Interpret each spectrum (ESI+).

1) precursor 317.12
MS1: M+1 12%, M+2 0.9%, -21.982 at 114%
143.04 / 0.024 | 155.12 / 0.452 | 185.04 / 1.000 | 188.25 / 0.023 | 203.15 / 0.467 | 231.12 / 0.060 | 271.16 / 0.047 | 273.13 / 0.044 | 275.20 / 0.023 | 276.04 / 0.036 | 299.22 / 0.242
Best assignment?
Best ion formula, uncertain: C14H21O8+. The call may need more than this one scan. Retention time: 18.9 min. CE 35.

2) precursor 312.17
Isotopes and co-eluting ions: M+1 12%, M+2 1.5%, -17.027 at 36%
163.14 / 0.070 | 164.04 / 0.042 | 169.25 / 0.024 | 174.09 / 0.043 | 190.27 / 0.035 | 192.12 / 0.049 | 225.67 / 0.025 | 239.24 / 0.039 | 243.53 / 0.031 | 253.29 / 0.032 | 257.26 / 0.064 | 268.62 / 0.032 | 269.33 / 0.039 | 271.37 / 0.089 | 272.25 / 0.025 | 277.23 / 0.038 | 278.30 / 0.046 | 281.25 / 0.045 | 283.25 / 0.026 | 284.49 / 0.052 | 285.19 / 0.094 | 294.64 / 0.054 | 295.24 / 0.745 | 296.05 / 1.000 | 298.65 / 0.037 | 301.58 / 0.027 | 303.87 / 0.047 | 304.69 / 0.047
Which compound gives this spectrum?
Best ion formula, uncertain: C12H26NO8+. The call may need more than this one scan. Retention time: 18.9 min. CE 35.

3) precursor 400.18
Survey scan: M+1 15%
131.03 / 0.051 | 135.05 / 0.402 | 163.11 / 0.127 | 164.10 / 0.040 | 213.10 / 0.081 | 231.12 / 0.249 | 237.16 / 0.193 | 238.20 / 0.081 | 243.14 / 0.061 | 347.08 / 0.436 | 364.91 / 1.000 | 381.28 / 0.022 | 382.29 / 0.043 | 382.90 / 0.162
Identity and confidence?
Best ion formula, uncertain: C15H30NO11+. The call may need more than this one scan. Retention time: 19.0 min. CE 35.

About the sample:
Listed for the study as a whole: Medicago truncatula, blank sample
Instrument: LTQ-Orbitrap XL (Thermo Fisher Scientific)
Sample metadata: organism: Medicago truncatula; treatment: Unlabeled; tissue: shoot; cultivar: Jemalong A17
Data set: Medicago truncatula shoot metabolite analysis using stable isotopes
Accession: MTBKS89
